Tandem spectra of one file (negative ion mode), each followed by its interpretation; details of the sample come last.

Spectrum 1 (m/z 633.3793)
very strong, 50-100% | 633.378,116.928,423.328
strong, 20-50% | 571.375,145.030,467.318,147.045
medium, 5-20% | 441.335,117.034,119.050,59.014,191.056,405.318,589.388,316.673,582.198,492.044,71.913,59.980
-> Best ion formula, uncertain: C39H53O7-. Collision energy 27.5.

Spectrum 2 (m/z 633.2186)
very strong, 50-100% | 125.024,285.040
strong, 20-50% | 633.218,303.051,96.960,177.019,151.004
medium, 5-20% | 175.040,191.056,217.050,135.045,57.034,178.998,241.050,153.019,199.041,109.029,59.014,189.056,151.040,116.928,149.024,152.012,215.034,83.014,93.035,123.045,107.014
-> Best ion formula, uncertain: C31H37O14-. (p = 0.57). Collision energy 27.5.
Peak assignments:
- 633.218 = precursor
- 303.051 = C15H11O7-
- 285.040 = C15H9O6-
- 241.050 = C14H9O4-
- 217.050 = C12H9O4-
- 215.034 = C12H7O4-
- 199.041 = C12H7O3-
- 191.056 = C7H11O6-
- 189.056 = C11H9O3-
- 177.019 = C9H5O4-
- 175.040 = C10H7O3-
- 153.019 = C7H5O4-
- 151.040 = C8H7O3-
- 149.024 = C8H5O3-
- 135.045 = C8H7O2-
- 125.024 = C6H5O3-
- 123.045 = C7H7O2-
- 109.029 = C6H5O2-
- 93.035 = C6H5O-
- 83.014 = C4H3O2-
- 59.014 = C2H3O2-
- 57.034 = C3H5O-

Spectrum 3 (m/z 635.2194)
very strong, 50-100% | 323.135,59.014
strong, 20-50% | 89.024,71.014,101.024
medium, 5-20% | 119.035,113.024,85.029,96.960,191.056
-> Tentative formulas, best first: C27H39O17- (88% of fragment height); C28H35N4O13- (91% of fragment height). Assuming C27H39O17-: assigned ions: 323.135 C13H23O9-, 191.056 C7H11O6-, 119.035 C4H7O4-, 113.024 C5H5O3-, 101.024 C4H5O3-, 89.024 C3H5O3-, 85.029 C4H5O2-, 71.014 C3H3O2-, 59.014 C2H3O2-. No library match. Collision energy 27.5.

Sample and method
Study organism: Nerium oleander
Mass spectrometer: Q Exactive
Project: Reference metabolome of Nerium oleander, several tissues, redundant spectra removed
